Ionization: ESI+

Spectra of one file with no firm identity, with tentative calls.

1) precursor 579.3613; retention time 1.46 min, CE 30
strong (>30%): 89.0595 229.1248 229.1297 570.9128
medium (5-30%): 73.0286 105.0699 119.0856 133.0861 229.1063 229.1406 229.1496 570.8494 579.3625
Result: Fragments with one fitting formula: 133.0861 C6H13O3+, 119.0856 C9H11+, 105.0699 C8H9+, 89.0595 C4H9O2+, 73.0286 C3H5O2+. Commonly read as 133.0861 (polyethylene glycol unit), 89.0595 (polyethylene glycol unit), though other structures fit.

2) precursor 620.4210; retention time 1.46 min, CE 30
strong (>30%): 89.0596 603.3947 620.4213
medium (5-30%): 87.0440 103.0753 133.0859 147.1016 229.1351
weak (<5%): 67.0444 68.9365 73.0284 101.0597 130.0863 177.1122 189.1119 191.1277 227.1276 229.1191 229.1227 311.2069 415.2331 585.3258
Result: Mass differences fit NH3 to 603.3947. Fragments with one fitting formula: 147.1016 C7H15O3+, 133.0859 C6H13O3+, 103.0753 C5H11O2+, 101.0597 C5H9O2+, 89.0596 C4H9O2+, 87.0440 C4H7O2+. Commonly read as 133.0859 (polyethylene glycol unit), 89.0596 (polyethylene glycol unit), though other structures fit.

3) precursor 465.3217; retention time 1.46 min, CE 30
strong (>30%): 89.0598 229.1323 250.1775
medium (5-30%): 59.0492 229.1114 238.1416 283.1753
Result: Fragments with one fitting formula: 89.0598 C4H9O2+, 59.0492 C3H7O+. Commonly read as 89.0598 (polyethylene glycol unit), though other structures fit.

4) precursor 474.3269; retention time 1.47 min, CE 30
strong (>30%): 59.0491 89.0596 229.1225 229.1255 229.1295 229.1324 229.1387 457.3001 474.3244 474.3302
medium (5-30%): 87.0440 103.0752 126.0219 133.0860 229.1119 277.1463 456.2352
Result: Tentative composition C21H48NO10+. This spectrum alone may not be enough to confirm it.

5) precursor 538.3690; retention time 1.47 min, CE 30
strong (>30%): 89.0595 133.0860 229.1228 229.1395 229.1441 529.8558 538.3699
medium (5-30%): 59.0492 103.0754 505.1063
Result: Fragments with one fitting formula: 133.0860 C6H13O3+, 103.0754 C5H11O2+, 89.0595 C4H9O2+, 59.0492 C3H7O+. Commonly read as 133.0860 (polyethylene glycol unit), 89.0595 (polyethylene glycol unit), though other structures fit.

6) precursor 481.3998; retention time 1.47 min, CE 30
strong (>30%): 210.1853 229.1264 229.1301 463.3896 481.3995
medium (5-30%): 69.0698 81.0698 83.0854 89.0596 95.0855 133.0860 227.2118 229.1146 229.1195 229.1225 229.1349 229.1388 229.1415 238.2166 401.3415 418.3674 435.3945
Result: Mass differences fit H2O to 463.3896. Fragments with one fitting formula: 133.0860 C6H13O3+, 95.0855 C7H11+, 89.0596 C4H9O2+, 83.0854 C6H11+, 81.0698 C6H9+, 69.0698 C5H9+.

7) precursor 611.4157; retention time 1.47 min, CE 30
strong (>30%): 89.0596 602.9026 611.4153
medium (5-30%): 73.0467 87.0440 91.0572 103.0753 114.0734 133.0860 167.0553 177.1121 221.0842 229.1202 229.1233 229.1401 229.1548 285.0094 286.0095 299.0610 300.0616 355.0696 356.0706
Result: Fragments with one fitting formula: 133.0860 C6H13O3+, 103.0753 C5H11O2+, 89.0596 C4H9O2+, 87.0440 C4H7O2+. Commonly read as 133.0860 (polyethylene glycol unit), 89.0596 (polyethylene glycol unit), though other structures fit.

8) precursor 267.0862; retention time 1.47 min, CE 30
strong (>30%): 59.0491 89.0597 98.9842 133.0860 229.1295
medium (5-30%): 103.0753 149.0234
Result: Fragments with one fitting formula: 103.0753 C5H11O2+, 89.0597 C4H9O2+, 59.0491 C3H7O+. Commonly read as 89.0597 (polyethylene glycol unit), though other structures fit.
